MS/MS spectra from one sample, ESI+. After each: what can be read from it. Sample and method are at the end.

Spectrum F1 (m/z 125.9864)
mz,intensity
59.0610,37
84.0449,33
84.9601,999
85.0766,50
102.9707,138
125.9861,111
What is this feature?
Reads as inorganic or metal-containing ion. A better scan would help confirm this. Estimated probability 0.74. Elutes at 503 s.

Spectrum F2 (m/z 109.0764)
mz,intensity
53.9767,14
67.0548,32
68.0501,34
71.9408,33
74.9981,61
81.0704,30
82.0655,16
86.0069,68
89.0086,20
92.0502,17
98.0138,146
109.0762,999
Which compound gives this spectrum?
C6H9N2+; most likely C6H8N2 as [M+H]+. No structure assigned. Elutes at 506 s.

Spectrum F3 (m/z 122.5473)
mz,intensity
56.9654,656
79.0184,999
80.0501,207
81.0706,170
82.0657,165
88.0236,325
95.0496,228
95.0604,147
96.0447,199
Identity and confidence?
Formula: undetermined. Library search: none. Elutes at 506 s.

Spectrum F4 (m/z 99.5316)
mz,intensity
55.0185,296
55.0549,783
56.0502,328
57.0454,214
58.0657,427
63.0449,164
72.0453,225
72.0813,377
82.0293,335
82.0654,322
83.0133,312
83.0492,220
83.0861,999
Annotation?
Formula: undetermined. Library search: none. Elutes at 508 s.

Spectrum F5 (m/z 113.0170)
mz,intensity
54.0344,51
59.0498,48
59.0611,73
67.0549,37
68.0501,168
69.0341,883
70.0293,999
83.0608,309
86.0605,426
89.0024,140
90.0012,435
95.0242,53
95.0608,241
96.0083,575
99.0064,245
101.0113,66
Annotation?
Small ions: 54.0344 C3H4N+. Formula: undetermined. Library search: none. Elutes at 509 s.

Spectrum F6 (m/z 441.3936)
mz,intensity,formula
55.0549,285,C4H7+
57.0343,82,C3H5O+
57.0706,341,C4H9+
67.0548,140,C5H7+
69.0704,383,C5H9+
71.0862,220,C5H11+
71.8987,57,
79.0545,42,C6H7+
81.0704,207,C6H9+
83.0860,268,C6H11+
85.1017,64,C6H13+
93.0706,68,C7H9+
95.0860,209,C7H11+
97.0653,51,C6H9O+
97.1016,227,C7H13+
101.0598,35,C5H9O2+
107.0861,57,C8H11+
109.1015,64,C8H13+
121.1014,70,C9H13+
135.1170,41,C10H15+
139.1117,38,C9H15O+
201.2448,34,
266.9289,35,
279.9091,40,
318.0585,37,
331.3330,32,
349.3456,159,C24H45O+ (C3H8O3 lost)
423.3825,141,C27H51O3+ (H2O lost)
428.7331,41,
441.3936,999,precursor
Which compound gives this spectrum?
A weak lead: MG 24:1, C27H52O4, [M+H]+. Estimated probability 0.59. Elutes at 512 s.

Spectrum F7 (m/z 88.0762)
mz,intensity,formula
60.0453,26,C2H6NO+ (C2H4 lost)
64.9396,16,
70.0657,284,C4H8N+ (H2O lost)
84.9474,17,
88.0761,999,precursor
Best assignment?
Ion formula C4H10NO+; adduct and structure open. Estimated probability 0.92. Elutes at 513 s.
Ranked candidates: 0.27 Diethanolamine, OCCNCCO as [M+H-H2O]+ | 0.03 4-iminobutan-2-ol, CC(O)CC=N as [M+H]+ | 0.03 2-(1-Aziridinyl)ethanol, OCCN1CC1 as [M+H]+ | 0.67 none of these

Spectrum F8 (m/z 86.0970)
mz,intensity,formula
57.0579,44,
58.0658,171,C3H8N+ (C2H4 lost)
69.0342,54,
69.0704,132,C5H9+ (NH3 lost)
86.0968,999,precursor
What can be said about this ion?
C5H12N+; most likely C5H11N as [M+H]+. No structure assigned. Estimated probability 0.89. Elutes at 513 s.
Ranked candidates for C5H11N [M+H]+: 0.40 Piperidine, C1CCNCC1 | 0.10 3-methylbutan-1-imine, CC(C)CC=N | 0.04 2-methylbutan-1-imine, CCC(C)C=N | 0.46 none of these

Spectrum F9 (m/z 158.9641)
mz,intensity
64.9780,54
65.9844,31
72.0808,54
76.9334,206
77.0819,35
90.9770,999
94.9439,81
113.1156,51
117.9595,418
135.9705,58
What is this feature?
Reads as inorganic or metal-containing ion. Estimated probability 0.80. Elutes at 513 s.

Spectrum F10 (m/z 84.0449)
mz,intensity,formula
51.9753,17,
56.0502,256,C3H6N+ (CO lost)
57.0537,19,
69.9823,18,
72.0997,15,
84.0449,999,precursor
Identity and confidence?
Ion formula C4H6NO+; adduct and structure open. A better scan would help confirm this. Estimated probability 0.98. Elutes at 514 s.

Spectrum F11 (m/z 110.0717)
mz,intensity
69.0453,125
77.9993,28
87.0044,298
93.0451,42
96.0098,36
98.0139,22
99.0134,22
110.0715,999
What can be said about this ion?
Tentative composition C5H8N3+. Elutes at 517 s.

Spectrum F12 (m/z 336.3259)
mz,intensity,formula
55.0549,569,C4H7+
57.0706,289,C4H9+
67.0548,579,C5H7+
69.0705,804,C5H9+
71.0861,150,C5H11+
72.0817,44,C4H10N+
79.0548,88,C6H7+
81.0704,793,C6H9+
83.0498,55,C5H7O+
83.0862,509,C6H11+
91.0547,65,C7H7+
93.0704,175,C7H9+
95.0859,742,C7H11+
97.0653,55,C6H9O+
97.1016,333,C7H13+
100.0763,67,C5H10NO+
107.0612,47,
107.0858,96,C8H11+
109.1015,505,C8H13+
111.1172,66,C8H15+
114.0917,153,C6H12NO+
121.1013,213,C9H13+
123.1171,218,C9H15+
125.0968,45,C8H13O+
133.1015,45,C10H13+
135.1171,173,C10H15+
137.1323,86,C10H17+ (C12H25NO lost)
149.1322,72,C11H17+ (C11H25NO lost)
163.1485,48,C12H19+ (C10H23NO lost)
165.1637,50,C12H21+ (C10H21NO lost)
170.1542,47,C10H20NO+ (C12H22 lost)
205.1948,70,C15H25+ (C7H17NO lost)
301.2873,280,
319.2986,999,C22H39O+ (NH3 lost)
319.3347,52,
336.3254,604,precursor
Which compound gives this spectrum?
A weak lead: FA 22:2 amide, C22H41NO, [M+H]+. Estimated probability 0.52. Elutes at 519 s.

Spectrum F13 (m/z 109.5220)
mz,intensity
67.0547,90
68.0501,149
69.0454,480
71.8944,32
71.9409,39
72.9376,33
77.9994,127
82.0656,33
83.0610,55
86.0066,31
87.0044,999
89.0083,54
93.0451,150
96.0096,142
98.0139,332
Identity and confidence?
Formula: undetermined. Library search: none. Elutes at 520 s.

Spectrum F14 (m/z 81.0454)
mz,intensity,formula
54.0346,968,C3H4N+ (HCN lost)
67.0025,52,
79.0549,145,
81.0452,999,precursor
Best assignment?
Tentative composition C4H5N2+. Estimated probability 0.67. Elutes at 520 s.
Ranked candidates for C4H4N2 [M+H]+: 0.12 Pyrimidine, c1cncnc1 | 0.08 Pyrazine, c1cnccn1 | 0.80 none of these

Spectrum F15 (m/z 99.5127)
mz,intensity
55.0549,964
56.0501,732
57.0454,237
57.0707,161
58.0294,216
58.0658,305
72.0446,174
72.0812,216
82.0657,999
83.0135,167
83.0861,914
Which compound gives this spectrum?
Formula: undetermined. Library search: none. Elutes at 522 s.

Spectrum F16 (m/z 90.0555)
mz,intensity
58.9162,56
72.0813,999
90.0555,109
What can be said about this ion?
Ion formula C3H8NO2+; adduct and structure open. A better scan would help confirm this. Much of the strong signal is not assigned to this ion. Elutes at 526 s.

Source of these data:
Instrument: Q Exactive Plus
Preparation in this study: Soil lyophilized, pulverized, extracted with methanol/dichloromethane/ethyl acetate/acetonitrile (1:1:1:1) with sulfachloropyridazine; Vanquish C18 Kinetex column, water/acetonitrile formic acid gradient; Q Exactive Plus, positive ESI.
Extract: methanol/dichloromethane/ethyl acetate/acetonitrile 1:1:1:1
State: OK
Method: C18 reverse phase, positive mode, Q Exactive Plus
Material: backyard soil
Setting: city: Norman
Title: Universtiy of Oklahoma USA soils 2019
Tags: soil, citizen science
Accession: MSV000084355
